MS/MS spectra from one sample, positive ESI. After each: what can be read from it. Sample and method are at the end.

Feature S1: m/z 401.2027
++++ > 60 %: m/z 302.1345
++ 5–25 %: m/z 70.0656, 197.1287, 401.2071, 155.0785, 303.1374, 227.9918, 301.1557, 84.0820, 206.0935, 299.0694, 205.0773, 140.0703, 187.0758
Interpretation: Best ion formula, uncertain: C17H29N4O7+. This scan alone may not settle the call. (p = 0.71). RT = 65 s.
Peaks:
302.1345 = C12H20N3O6+
197.1287 = C10H17N2O2+
140.0703 = C7H10NO2+
70.0656 = C4H8N+

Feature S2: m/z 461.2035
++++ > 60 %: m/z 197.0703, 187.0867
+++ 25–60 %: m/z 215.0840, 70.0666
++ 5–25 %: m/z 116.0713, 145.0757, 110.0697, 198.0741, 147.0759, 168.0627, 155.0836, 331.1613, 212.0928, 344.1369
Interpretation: Low-mass fragments fit 147.0759 C5H11N2O3+, 145.0757 C9H9N2+. RT = 202 s

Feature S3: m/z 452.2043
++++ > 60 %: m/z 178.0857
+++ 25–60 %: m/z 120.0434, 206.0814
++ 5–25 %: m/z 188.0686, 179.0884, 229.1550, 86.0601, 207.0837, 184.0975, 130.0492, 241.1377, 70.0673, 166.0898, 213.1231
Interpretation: Low-mass fragments fit 130.0492 C5H8NO3+, 86.0601 C4H8NO+. RT = 214 s

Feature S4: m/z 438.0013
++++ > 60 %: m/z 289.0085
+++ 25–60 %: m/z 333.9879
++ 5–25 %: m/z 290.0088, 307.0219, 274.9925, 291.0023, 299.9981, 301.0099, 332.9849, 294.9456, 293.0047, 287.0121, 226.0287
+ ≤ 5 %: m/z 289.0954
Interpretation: Ranked ion formulas (unconfirmed): C18H13ClNO8S+ (86% of fragment height). RT = 805 s

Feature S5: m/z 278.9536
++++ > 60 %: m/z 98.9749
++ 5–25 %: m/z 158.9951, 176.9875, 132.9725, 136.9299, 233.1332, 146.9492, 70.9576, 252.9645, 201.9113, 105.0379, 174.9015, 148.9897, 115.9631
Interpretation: Reads as inorganic or metal-containing ion. (p = 0.65). RT = 853 s

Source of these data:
Source: Pseudomonas aeruginosa
Acquired on: impact
Setting: static 24-well plate, 37 C
Time: 72 h
Strain: PAO1
Medium: LB
Dataset: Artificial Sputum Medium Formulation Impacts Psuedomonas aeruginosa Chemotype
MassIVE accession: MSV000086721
